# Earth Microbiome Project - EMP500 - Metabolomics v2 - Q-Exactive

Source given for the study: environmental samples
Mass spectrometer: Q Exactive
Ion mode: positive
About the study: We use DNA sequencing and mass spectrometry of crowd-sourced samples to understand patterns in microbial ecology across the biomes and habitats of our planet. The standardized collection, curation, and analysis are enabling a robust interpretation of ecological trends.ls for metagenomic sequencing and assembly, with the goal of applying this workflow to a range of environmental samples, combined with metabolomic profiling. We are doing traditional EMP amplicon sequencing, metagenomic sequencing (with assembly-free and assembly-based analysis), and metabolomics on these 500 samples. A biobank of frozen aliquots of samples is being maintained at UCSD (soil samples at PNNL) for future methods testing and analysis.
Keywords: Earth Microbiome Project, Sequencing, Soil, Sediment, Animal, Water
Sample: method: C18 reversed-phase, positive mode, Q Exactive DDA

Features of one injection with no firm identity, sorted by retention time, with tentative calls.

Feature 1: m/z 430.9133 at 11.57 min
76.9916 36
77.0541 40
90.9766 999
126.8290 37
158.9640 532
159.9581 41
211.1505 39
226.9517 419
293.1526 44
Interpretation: Likely salt cluster ion: C6H6O12Na7+. Confidence 0.84.

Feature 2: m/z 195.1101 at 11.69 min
60.9597 46
108.0052 122 C3H3NNaO2+ (loss of C5H13N)
110.0940 135 C5H13NNa+ (loss of C3H3NO2)
114.1372 51
195.1100 999 C8H16N2NaO2+ (precursor)
Interpretation: Ion C8H16N2NaO2+, likely [M+Na]+ of C8H16N2O2; structure open. Confidence 0.78.

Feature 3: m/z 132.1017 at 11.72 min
60.0812 318 C3H10N+ (loss of C3H4O2)
62.9294 492
73.0286 999 C3H5O2+ (loss of C3H9N)
86.0964 27
90.9765 32
103.9555 41
121.9660 505
132.1017 646 C6H14NO2+ (precursor)
Interpretation: Ion C6H14NO2+, likely [M]+ of C6H14NO2; structure open. Confidence 0.80.
Possible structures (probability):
- 2-formyloxyethyl(trimethyl)azanium, C[N+](C)(C)CCOC=O as [M]+, p=0.44
- Beta-alanine betaine, C[N+](C)(C)CCC(=O)[O-] as [M+H]+, p=0.11
- something else, p=0.45

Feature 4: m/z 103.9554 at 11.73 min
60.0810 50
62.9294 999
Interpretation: Reads as inorganic or metal-containing ion. A better scan would help confirm this. Confidence 0.78.

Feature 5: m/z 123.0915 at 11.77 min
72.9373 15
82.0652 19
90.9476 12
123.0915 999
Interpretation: Ion formula C7H11N2+; adduct and structure open.

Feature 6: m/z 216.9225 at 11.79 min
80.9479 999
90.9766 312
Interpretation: Likely salt cluster ion: C2H2O4ClNa4+. Confidence 0.97.

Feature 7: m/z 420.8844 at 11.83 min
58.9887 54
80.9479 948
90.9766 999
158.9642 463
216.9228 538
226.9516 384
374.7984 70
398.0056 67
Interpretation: Reads as inorganic or metal-containing ion. Confidence 0.80.

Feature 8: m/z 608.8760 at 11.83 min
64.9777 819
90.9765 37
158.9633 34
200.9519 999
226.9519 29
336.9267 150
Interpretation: Reads as inorganic or metal-containing ion. Confidence 0.80.

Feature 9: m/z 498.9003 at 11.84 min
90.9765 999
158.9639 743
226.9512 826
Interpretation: Likely salt cluster ion: C7H3O10F6Na6+. Confidence 0.96.

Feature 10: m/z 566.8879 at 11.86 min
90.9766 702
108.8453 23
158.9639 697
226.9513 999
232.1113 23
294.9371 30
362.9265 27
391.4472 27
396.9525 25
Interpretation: Reads as inorganic or metal-containing ion. Confidence 0.80.

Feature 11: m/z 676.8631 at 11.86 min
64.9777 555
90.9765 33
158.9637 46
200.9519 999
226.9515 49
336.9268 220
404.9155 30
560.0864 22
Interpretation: Reads as inorganic or metal-containing ion. Confidence 0.80.

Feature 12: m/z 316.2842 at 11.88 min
61.9502 26
70.0655 43 C4H8N+
83.9366 33
87.0441 844 C4H7O2+
88.0757 101 C4H10NO+
102.0914 96 C5H12NO+
121.0779 31
124.9006 35
230.2483 52 C14H32NO+ (loss of C4H6O2)
256.2634 629 C16H34NO+ (loss of C2H4O2)
316.2842 999 C18H38NO3+ (precursor)
Interpretation: [M+H]+ of C18H37NO3; a weak lead is 2-[dodecyl(2-hydroxyethyl)amino]ethyl acetate, CCCCCCCCCCCCN(CCO)CCOC(C)=O or something close to it. Confidence 0.51.
Possible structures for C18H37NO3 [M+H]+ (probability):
- 2-[dodecyl(2-hydroxyethyl)amino]ethyl acetate, CCCCCCCCCCCCN(CCO)CCOC(C)=O, p=0.36
- something else, p=0.64

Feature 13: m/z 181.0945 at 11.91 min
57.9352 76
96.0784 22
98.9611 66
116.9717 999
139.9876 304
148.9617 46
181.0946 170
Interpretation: Tentative composition C7H14N2NaO2+. Much of the strong signal is not assigned to this ion.

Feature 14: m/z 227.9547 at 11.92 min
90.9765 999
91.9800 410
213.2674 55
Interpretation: Reads as inorganic or metal-containing ion. A better scan would help confirm this. Confidence 0.78.

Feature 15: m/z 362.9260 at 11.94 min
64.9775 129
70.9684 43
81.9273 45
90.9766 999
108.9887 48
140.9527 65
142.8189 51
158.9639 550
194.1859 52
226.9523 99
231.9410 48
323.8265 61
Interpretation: Likely salt cluster ion: C5H5O10Na6+. Confidence 0.94.

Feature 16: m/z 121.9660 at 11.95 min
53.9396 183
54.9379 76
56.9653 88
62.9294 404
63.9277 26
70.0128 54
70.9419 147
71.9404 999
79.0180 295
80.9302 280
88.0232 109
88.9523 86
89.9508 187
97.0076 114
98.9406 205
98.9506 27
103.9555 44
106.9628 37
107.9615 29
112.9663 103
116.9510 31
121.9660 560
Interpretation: Reads as inorganic or metal-containing ion. Confidence 0.80.

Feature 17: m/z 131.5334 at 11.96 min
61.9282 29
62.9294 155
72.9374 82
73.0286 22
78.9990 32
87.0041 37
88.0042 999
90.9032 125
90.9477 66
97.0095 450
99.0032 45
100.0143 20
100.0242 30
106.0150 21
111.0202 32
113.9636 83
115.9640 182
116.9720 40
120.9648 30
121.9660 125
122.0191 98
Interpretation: Reads as inorganic or metal-containing ion. A better scan would help confirm this. Confidence 0.78.

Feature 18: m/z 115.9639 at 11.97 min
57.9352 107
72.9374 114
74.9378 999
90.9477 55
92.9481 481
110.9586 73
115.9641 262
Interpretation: Reads as inorganic or metal-containing ion. Confidence 0.80.

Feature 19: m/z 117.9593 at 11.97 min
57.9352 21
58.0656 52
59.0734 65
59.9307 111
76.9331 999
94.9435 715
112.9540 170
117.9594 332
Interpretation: Reads as inorganic or metal-containing ion. Confidence 0.80.
